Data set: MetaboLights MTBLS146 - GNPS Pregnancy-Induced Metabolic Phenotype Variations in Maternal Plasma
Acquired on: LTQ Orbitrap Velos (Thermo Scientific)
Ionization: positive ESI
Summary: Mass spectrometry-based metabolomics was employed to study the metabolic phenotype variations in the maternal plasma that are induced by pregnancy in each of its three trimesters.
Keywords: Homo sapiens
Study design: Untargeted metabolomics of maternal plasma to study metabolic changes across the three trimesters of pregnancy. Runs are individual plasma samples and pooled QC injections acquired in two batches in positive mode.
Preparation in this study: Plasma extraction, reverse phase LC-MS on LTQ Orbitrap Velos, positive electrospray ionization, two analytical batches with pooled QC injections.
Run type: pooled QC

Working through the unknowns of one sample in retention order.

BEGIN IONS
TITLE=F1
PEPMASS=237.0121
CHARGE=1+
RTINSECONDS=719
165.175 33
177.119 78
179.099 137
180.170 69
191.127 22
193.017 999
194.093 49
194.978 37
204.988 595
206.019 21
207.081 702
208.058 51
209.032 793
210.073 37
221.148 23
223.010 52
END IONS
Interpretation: Reads as inorganic or metal-containing ion. This scan alone may not settle the call.

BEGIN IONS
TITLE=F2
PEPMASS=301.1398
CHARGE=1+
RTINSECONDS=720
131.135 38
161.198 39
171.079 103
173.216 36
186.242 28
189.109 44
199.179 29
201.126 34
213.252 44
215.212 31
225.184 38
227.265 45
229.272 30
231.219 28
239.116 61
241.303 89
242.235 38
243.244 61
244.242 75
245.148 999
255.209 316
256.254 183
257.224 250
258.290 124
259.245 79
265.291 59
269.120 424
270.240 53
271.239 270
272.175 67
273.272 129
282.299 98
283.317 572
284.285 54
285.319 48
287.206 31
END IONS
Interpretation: The ion is C16H22NaO4+. Another ion of the same compound would help confirm this. Some main peaks are unassigned, so the spectrum may be mixed.

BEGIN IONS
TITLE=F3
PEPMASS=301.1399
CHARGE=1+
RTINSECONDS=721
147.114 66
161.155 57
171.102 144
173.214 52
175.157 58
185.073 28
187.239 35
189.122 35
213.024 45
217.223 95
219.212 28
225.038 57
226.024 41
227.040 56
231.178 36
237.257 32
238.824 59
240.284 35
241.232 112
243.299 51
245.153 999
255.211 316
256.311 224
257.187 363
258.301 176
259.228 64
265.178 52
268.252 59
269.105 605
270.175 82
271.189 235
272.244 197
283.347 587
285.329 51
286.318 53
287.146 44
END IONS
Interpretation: The ion is C16H22NaO4+. Another ion of the same compound would help confirm this. Some main peaks are unassigned, so the spectrum may be mixed.

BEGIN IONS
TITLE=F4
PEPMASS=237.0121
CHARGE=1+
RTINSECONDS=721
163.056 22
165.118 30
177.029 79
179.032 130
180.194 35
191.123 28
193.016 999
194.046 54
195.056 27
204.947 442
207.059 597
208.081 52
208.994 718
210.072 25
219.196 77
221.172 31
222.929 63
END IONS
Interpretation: Reads as inorganic or metal-containing ion. This scan alone may not settle the call.

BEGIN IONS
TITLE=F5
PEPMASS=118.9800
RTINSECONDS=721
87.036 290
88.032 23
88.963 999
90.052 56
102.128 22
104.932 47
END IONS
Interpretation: Reads as inorganic or metal-containing ion. This scan alone may not settle the call.

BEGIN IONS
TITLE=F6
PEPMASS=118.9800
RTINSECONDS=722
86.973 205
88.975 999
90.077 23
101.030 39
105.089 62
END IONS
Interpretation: Reads as inorganic or metal-containing ion.

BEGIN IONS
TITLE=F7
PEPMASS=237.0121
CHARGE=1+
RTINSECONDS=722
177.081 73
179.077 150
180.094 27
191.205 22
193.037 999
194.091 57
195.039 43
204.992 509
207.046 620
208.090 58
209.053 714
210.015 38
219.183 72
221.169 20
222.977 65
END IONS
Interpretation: Reads as inorganic or metal-containing ion. This scan alone may not settle the call.

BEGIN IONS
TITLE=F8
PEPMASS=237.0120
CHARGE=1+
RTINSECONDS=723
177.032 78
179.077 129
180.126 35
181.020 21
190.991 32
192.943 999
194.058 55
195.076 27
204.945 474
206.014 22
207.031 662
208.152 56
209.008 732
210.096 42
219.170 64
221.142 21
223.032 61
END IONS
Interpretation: Reads as inorganic or metal-containing ion. This scan alone may not settle the call.
